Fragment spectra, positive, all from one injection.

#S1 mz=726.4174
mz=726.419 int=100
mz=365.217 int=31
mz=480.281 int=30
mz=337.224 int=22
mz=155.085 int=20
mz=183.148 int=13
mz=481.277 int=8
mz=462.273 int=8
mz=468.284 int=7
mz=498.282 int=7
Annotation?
No formula scored well. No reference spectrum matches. Eluted at 3.6 min.

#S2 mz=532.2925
mz=530.296 int=100
mz=229.156 int=87 [C16H21O+]
mz=496.275 int=78 [C26H42NO6S+ loss of 2 H2O]
mz=478.264 int=71 [C26H40NO5S+ loss of 3 H2O]
mz=126.023 int=61 [C2H8NO3S+]
mz=460.249 int=61 [C26H38NO4S+ loss of H8O4]
mz=383.230 int=60
mz=335.236 int=51 [C24H31O+]
mz=514.284 int=49 [C26H44NO7S+ loss of H2O]
mz=532.295 int=44 [precursor]
Identity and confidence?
C26H46NO8S+; most likely C26H45NO8S as [M+H]+. No structure assigned. Class: Steroids and steroid derivatives. Eluted at 3.3 min.
Chance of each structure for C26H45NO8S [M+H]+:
CC(CCC(=O)NCCS(=O)(=O)O)C1CCC2C3C(O)CC4C(O)C(O)CCC4(C)C3CC(O)C12C 0.11
CC(CCC(=O)NCCS(=O)(=O)O)C1CCC2(O)C3C(O)CC4CC(O)CC(O)C4(C)C3CCC12C 0.08
other 0.81

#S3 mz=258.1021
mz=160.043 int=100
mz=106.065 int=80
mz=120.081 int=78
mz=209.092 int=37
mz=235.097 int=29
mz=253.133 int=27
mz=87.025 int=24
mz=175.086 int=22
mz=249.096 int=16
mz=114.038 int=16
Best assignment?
Fragments with one fitting formula: 120.081 C8H10N+. Possible markers: 120.081 (phenylalanine immonium). No formula scored well. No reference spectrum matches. Eluted at 3.4 min.

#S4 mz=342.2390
mz=229.155 int=100 [C11H21N2O3+]
mz=342.243 int=45
mz=160.043 int=22
mz=211.142 int=20
mz=230.153 int=16 [C15H20NO+]
mz=143.084 int=15 [C11H11+]
mz=323.104 int=15
mz=116.073 int=10
mz=305.173 int=9
mz=115.038 int=9 [C5H7O3+]
Which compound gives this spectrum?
C17H32N3O4+; most likely C17H31N3O4 as [M+H]+. No structure assigned. This scan alone may not settle the call. Eluted at 3.4 min.
Chance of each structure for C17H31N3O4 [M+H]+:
diprotin A, CCC(C)C(N)C(=O)N1CCCC1C(=O)NC(C(=O)O)C(C)CC 0.30
Leu-Pro-Ile, CCC(C)C(NC(=O)C1CCCN1C(=O)C(N)CC(C)C)C(=O)O 0.06
Ile-Pro-Leu, CCC(C)C(N)C(=O)N1CCCC1C(=O)NC(CC(C)C)C(=O)O 0.04
other 0.60

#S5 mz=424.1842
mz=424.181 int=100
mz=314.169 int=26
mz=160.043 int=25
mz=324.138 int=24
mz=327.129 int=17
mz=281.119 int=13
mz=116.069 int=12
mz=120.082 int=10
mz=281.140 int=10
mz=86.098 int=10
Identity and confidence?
Ion formula C21H27N3NaO5+; adduct and structure open. This ion alone may not settle the call. Eluted at 3.3 min.

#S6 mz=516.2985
mz=213.124 int=100
mz=462.266 int=69 [C26H40NO4S+ loss of 3 H2O]
mz=480.282 int=53 [C26H42NO5S+ loss of 2 H2O]
mz=337.249 int=30 [C24H33O+]
mz=126.021 int=27 [C2H8NO3S+]
mz=482.720 int=23
mz=214.128 int=22
mz=460.252 int=15
mz=335.244 int=13 [C17H35O6+]
mz=478.263 int=13
What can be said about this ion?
Ion formula C26H46NO7S+; adduct and structure open. Eluted at 3.6 min.

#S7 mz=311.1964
mz=196.133 int=100 [C11H18NO2+]
mz=168.139 int=39 [C10H18NO+]
mz=197.136 int=21
mz=311.199 int=7 [precursor]
mz=168.114 int=4
mz=169.144 int=4
mz=198.142 int=3
mz=265.131 int=2
Best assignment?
C16H27N2O4+; most likely C16H26N2O4 as [M+H]+. No structure assigned. Class: Carboxylic acids and derivatives. Eluted at 3.5 min.
Chance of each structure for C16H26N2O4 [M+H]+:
CC(C)(C)CC(=O)N1CCCC1C(=O)N1CCC(C(=O)O)C1 0.13
CCCCCC(=O)N1CCCC1C(=O)N1CCCC1C(=O)O (in silico) 0.06
other 0.81

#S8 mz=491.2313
mz=491.230 int=100 [precursor]
mz=376.168 int=33
mz=120.082 int=27 [C8H10N+]
mz=160.045 int=24
mz=263.135 int=22 [C9H19N4O5+]
mz=201.109 int=21
mz=217.136 int=18 [C10H21N2OS+]
mz=251.177 int=16
mz=462.262 int=13
mz=229.158 int=12 [C16H21O+]
What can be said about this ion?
Ion formula probably C24H35N4O5S+. This scan alone may not settle the call. Eluted at 3.6 min.
Chance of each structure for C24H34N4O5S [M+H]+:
CSCCC(N)C(=O)N1CCCC1C(=O)NC(Cc1ccccc1)C(=O)N1CCCC1C(=O)O (in silico) 0.08
CSCCC(NC(=O)C1CCCN1)C(=O)NC(Cc1ccccc1)C(=O)N1CCCC1C(=O)O (in silico) 0.03
other 0.89

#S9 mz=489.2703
mz=489.271 int=100 [precursor]
mz=160.042 int=39
mz=116.071 int=29 [C5H10NO2+]
mz=213.125 int=29
mz=86.097 int=25 [C5H12N+]
mz=163.108 int=23 [C6H15N2O3+]
mz=125.071 int=20 [C6H9N2O+]
mz=374.156 int=17 [C20H24NO6+]
mz=307.225 int=17
mz=289.216 int=16 [C19H29O2+]
Identity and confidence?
Ion formula probably C25H37N4O6+. The call may need more than this one scan. Eluted at 3.2 min.

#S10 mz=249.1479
mz=203.143 int=100 [C14H19O+ loss of CH2O2]
mz=231.140 int=60 [C15H19O2+ loss of H2O]
mz=116.073 int=14
mz=161.130 int=10
mz=203.097 int=9
mz=106.070 int=8
mz=176.171 int=8
mz=185.134 int=8 [C14H17+ loss of CH2O2 + H2O]
mz=230.152 int=8
mz=188.119 int=8
What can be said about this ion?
C15H21O3+; most likely C15H20O3 as [M+H]+. No structure assigned. Eluted at 3.7 min.

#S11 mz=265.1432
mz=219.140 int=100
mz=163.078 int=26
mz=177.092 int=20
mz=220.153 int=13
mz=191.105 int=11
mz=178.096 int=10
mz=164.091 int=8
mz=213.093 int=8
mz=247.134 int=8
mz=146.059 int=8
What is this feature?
Ion formula C15H21O4+; adduct and structure open. Eluted at 3.2 min.

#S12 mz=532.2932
mz=478.262 int=100 [C26H40NO5S+ loss of 3 H2O]
mz=480.277 int=58
mz=460.251 int=53 [C26H38NO4S+ loss of H8O4]
mz=532.293 int=52 [precursor]
mz=496.267 int=46 [C26H42NO6S+ loss of 2 H2O]
mz=499.253 int=44
mz=126.022 int=30 [C2H8NO3S+]
mz=479.264 int=28
mz=514.284 int=28 [C26H44NO7S+ loss of H2O]
mz=508.262 int=28
Identity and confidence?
C26H46NO8S+; most likely C26H45NO8S as [M+H]+. No structure assigned. Eluted at 3.9 min.

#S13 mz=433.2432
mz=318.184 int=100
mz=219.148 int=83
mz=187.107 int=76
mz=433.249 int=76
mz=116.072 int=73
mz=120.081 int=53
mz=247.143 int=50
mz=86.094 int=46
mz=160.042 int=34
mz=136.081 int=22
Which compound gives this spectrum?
Fragments with one fitting formula: 120.081 C8H10N+, 116.072 C5H10NO2+. Possible markers: 120.081 (phenylalanine immonium). No formula scored well. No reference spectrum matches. Eluted at 3.3 min.

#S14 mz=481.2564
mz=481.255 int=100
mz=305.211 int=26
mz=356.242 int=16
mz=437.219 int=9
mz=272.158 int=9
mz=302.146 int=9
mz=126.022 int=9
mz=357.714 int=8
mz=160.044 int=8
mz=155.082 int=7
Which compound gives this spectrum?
No formula scored well. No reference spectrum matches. Eluted at 3.2 min.

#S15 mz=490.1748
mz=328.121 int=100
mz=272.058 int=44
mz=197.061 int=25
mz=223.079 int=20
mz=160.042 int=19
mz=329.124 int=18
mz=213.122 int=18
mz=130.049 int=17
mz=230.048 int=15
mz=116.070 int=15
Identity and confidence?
Mass differences fit C6H10O5 to 328.121. Fragments with one fitting formula: 116.070 C5H10NO2+. No formula scored well. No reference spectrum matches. Eluted at 3.3 min.

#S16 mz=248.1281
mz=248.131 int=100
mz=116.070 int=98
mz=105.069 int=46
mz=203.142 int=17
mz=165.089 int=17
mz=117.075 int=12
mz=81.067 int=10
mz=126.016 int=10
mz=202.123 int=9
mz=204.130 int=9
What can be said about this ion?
Ranked ion formulas (unconfirmed): C14H18NO3+ 0.89. The first would be C14H17NO3 as [M+H]+. Under C14H18NO3+: fragments: 202.123 C13H16NO+, 165.089 C10H13O2+, 116.070 C5H10NO2+, 105.069 C8H9+. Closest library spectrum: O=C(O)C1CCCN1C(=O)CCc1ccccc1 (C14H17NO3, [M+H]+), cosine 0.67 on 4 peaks; too weak to name it. Eluted at 3.8 min.

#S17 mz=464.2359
mz=464.236 int=100 [precursor]
mz=367.185 int=12
mz=116.071 int=10 [C5H10NO2+]
mz=213.125 int=9
mz=160.040 int=9 [C9H6NO2+]
mz=462.255 int=9
mz=350.201 int=9 [C16H29N3NaO4+]
mz=86.096 int=7 [C5H12N+]
mz=161.090 int=6 [C6H13N2O3+]
mz=459.899 int=6
What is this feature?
Tentatively COC(=O)CCC(=O)NC(CC(C)C)C(=O)NC(C(=O)N1CCCC1C(=O)O)C(C)C or a related isomer (C21H35N3O7, [M+Na]+). Class: Carboxylic acids and derivatives. This ion alone may not settle the call. Eluted at 3.3 min.

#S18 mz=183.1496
mz=156.139 int=100 [C9H18NO+ loss of HCN]
mz=183.149 int=93 [precursor]
mz=157.143 int=12
mz=141.958 int=12
mz=159.970 int=8
mz=101.084 int=5
mz=113.965 int=4
mz=118.943 int=4
mz=97.971 int=4
mz=165.094 int=4
What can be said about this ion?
C10H19N2O+; most likely C10H18N2O as [M+H]+. No structure assigned. This scan alone may not settle the call. Eluted at 3.3 min.

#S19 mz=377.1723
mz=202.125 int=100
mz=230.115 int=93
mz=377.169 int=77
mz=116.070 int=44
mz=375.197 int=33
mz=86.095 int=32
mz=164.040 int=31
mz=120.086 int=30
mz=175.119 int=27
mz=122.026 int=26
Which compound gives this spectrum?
Fragments with one fitting formula: 116.070 C5H10NO2+, 86.095 C5H12N+. Possible markers: 86.095 (leucine or isoleucine immonium). No formula scored well. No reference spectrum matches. Eluted at 3.4 min.

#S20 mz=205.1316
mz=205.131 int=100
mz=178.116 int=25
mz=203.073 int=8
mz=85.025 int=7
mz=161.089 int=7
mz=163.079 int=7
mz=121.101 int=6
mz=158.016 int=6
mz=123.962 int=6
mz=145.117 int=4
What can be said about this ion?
Ion formula C10H18N2NaO+; adduct and structure open. This scan alone may not settle the call. Eluted at 3.4 min.

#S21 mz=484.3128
mz=484.314 int=100 [precursor]
mz=215.139 int=50 [C10H19N2O3+]
mz=272.160 int=49 [C12H22N3O4+]
mz=155.082 int=34 [C7H11N2O2+]
mz=160.044 int=20
mz=185.169 int=11
mz=173.092 int=10 [C7H13N2O3+]
mz=216.139 int=10 [C14H18NO+]
mz=324.140 int=10
mz=273.166 int=8
Identity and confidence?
Ion formula probably C23H42N5O6+. Eluted at 3.2 min.
Chance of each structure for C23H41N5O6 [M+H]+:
CC(C)CC(NC(=O)C(N)C(C)C)C(=O)NCC(=O)N1CCCC1C(=O)NC(C(=O)O)C(C)C 0.12
CCC(C)C(N)C(=O)NC(C(=O)NCC(=O)N1CCCC1C(=O)NC(C(=O)O)C(C)C)C(C)C (in silico) 0.11
other 0.77

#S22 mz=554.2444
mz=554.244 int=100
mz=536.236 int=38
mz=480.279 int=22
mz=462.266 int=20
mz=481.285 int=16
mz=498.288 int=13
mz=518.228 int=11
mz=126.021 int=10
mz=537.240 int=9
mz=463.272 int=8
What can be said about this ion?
Mass differences fit H2O to 536.236. No formula scored well. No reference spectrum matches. Eluted at 3.9 min.

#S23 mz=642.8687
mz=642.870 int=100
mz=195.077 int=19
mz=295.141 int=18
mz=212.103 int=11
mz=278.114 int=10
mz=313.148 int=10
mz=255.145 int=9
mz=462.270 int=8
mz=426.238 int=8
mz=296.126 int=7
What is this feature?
No formula scored well. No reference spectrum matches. Eluted at 3.6 min.

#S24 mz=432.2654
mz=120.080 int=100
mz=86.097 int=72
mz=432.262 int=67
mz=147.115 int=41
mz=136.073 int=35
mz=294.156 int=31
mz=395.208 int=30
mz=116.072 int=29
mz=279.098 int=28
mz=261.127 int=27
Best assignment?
Fragments with one fitting formula: 116.072 C5H10NO2+, 86.097 C5H12N+. Possible markers: 86.097 (leucine or isoleucine immonium). No formula scored well. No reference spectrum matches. Eluted at 3.4 min.

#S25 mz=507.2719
mz=507.273 int=100 [precursor]
mz=382.258 int=30
mz=126.023 int=14 [C2H8NO3S+]
mz=221.155 int=11
mz=383.263 int=7
mz=185.133 int=5 [C14H17+]
mz=381.276 int=5
mz=203.141 int=5 [C14H19O+]
mz=193.160 int=4 [C13H21O+]
mz=277.131 int=3 [C18H17N2O+]
What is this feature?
Ion formula probably C23H43N2O8S+. Eluted at 3.8 min.
Chance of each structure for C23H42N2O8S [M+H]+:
C[N+](C)(C)CC(CC(=O)[O-])OC(=O)CCCCCCCC=CCCCC(=O)NCCS(=O)(=O)O (in silico) 0.19
other 0.81

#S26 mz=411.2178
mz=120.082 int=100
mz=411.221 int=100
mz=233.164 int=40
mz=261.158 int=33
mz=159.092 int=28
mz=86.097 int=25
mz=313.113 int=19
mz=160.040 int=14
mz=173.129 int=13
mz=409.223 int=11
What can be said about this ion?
Fragments with one fitting formula: 86.097 C5H12N+. Possible markers: 86.097 (leucine or isoleucine immonium). No formula scored well. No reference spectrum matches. Eluted at 3.2 min.

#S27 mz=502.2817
mz=466.262 int=100 [C25H40NO5S+ loss of 2 H2O]
mz=160.042 int=50 [C6H10NO2S+]
mz=484.269 int=43 [C25H42NO6S+ loss of H2O]
mz=126.021 int=40 [C2H8NO3S+]
mz=116.072 int=39
mz=467.266 int=35
mz=448.263 int=34
mz=323.238 int=30
mz=243.080 int=30 [C18H11O+]
mz=314.179 int=29 [C16H28NO3S+]
Best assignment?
Tentatively CC(CC(=O)NCCS(=O)(=O)O)C1CCC2C3C(O)CC4CC(O)CCC4(C)C3CC(O)C12C or a related isomer (C25H43NO7S, [M+H]+). This scan alone may not settle the call. Eluted at 3.3 min.
Chance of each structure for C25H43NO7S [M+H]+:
CC(CC(=O)NCCS(=O)(=O)O)C1CCC2C3C(O)CC4CC(O)CCC4(C)C3CC(O)C12C 0.14
CC12CCC(O)CC1CC(O)C1C2CC(O)C2(C)C(CCCC(=O)NCCS(=O)(=O)O)CCC12 0.08
COC(=O)CCC(C)C1CCC2C3C(NS(=O)(=O)O)C(O)C4CC(O)CCC4(C)C3CCC12C 0.03
CC(CCC(=O)NCS(=O)(=O)O)C1CCC2C3C(O)CC4CC(O)CCC4(C)C3CC(O)C12C 0.03
other 0.72

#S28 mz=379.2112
mz=379.211 int=100 [precursor]
mz=121.065 int=12 [C8H9O+]
mz=213.124 int=8
mz=325.177 int=8 [C21H25O3+ loss of 3 H2O]
mz=307.168 int=7 [C21H23O2+ loss of H8O4]
mz=161.097 int=6 [C11H13O+]
mz=267.174 int=6 [C19H23O+]
mz=163.110 int=6 [C11H15O+]
mz=343.183 int=6
mz=279.178 int=6 [C13H27O6+]
Identity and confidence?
C21H31O6+; most likely C21H30O6 as [M+H]+. No structure assigned. Eluted at 3.3 min.
Chance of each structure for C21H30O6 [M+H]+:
6-beta-Hydroxycortisol, CC12CCC(=O)C=C1C(O)CC1C2C(O)CC2(C)C1CCC2(O)C(=O)CO 0.25
CC12CCC(=O)C=C1CCC1C2C(O)CC2(C)C1CC(O)C2(O)C(=O)CO 0.05
CC12CCC(=O)CC1C(O)CC1C2C2CC3(C(O)O2)C(C(=O)CO)CCC13 0.05
other 0.65

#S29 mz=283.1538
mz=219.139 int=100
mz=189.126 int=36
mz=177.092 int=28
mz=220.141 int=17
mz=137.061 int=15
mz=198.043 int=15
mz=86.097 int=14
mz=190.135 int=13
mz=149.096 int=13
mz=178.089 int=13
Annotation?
Mass differences fit CH2O2 + H2O to 219.139. Fragments with one fitting formula: 86.097 C5H12N+. No formula scored well. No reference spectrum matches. Eluted at 3.2 min.

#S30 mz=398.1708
mz=227.117 int=100 [C14H15N2O+]
mz=398.170 int=71 [precursor]
mz=213.123 int=66 [C10H17N2O3+]
mz=255.113 int=60 [C15H15N2O2+]
mz=283.108 int=31 [C16H15N2O3+]
mz=256.115 int=11
mz=214.127 int=8
mz=228.121 int=7
mz=158.060 int=5 [C10H8NO+]
mz=176.072 int=5 [C10H10NO2+]
Identity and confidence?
C21H24N3O5+; most likely C21H23N3O5 as [M+H]+. No structure assigned. Eluted at 3.5 min.
Chance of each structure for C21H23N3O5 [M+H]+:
O=C(Cc1c[nH]c2ccccc12)C(=O)N1CCCC1C(=O)N1CCCC1C(=O)O (in silico) 0.21
other 0.79

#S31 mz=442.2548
mz=327.191 int=100 [C16H27N2O5+]
mz=228.123 int=69 [C11H18NO4+]
mz=215.139 int=63 [C10H19N2O3+]
mz=116.071 int=40 [C5H10NO2+]
mz=200.128 int=30 [C10H18NO3+]
mz=328.195 int=19
mz=442.257 int=15 [precursor]
mz=229.154 int=13 [C11H21N2O3+]
mz=86.095 int=11 [C5H12N+]
mz=440.297 int=10
What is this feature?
Tentatively COC(=O)CCC(=O)NC(CC(C)C)C(=O)NC(C(=O)N1CCCC1C(=O)O)C(C)C or a related isomer (C21H35N3O7, [M+H]+). Class: Carboxylic acids and derivatives. Eluted at 3.3 min.
Chance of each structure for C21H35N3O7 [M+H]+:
COC(=O)CCC(=O)NC(CC(C)C)C(=O)NC(C(=O)N1CCCC1C(=O)O)C(C)C 0.11
CC(C)CC(NC(=O)CCCC(=O)O)C(=O)NC(C(=O)N1CCCC1C(=O)O)C(C)C (in silico) 0.03
other 0.86

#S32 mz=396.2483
mz=213.124 int=100 [C10H17N2O3+]
mz=227.119 int=14
mz=214.127 int=12
mz=255.114 int=10
mz=116.071 int=7 [C5H10NO2+]
mz=377.160 int=3
mz=209.107 int=3
mz=161.089 int=3
mz=215.125 int=3
mz=337.106 int=3
What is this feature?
Ion formula probably C20H34N3O5+. Eluted at 3.4 min.

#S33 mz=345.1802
mz=230.117 int=100 [C14H16NO2+]
mz=202.123 int=95 [C13H16NO+]
mz=231.122 int=30
mz=345.183 int=18 [precursor]
mz=131.049 int=16 [C9H7O+]
mz=105.072 int=13
mz=312.148 int=11
mz=109.107 int=8
mz=289.179 int=8 [C18H25O3+ loss of CN2O]
mz=271.163 int=8
What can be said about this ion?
Ion formula probably C19H25N2O4+. Eluted at 3.8 min.
Chance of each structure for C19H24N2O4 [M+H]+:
CC(C)C(NC(=O)C=Cc1ccccc1)C(=O)N1CCCC1C(=O)O 0.16
O=C(O)C1CCCN1C(=O)C1CCCN1C(=O)CCc1ccccc1 (in silico) 0.07
other 0.77

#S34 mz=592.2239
mz=476.246 int=100
mz=494.257 int=80 [C26H40NO6S+ loss of H2O4S]
mz=209.132 int=75 [C16H17+]
mz=246.112 int=55 [C14H16NO3+]
mz=333.221 int=43 [C24H29O+]
mz=512.266 int=39 [C26H42NO7S+ loss of SO3]
mz=351.230 int=30 [C24H31O2+]
mz=477.249 int=25
mz=474.227 int=23
mz=345.181 int=21 [C24H25O2+]
Annotation?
Ion formula probably C26H42NO10S2+. Eluted at 3.3 min.

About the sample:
Sample origin: Mus musculus
Instrument: maXis
Preparation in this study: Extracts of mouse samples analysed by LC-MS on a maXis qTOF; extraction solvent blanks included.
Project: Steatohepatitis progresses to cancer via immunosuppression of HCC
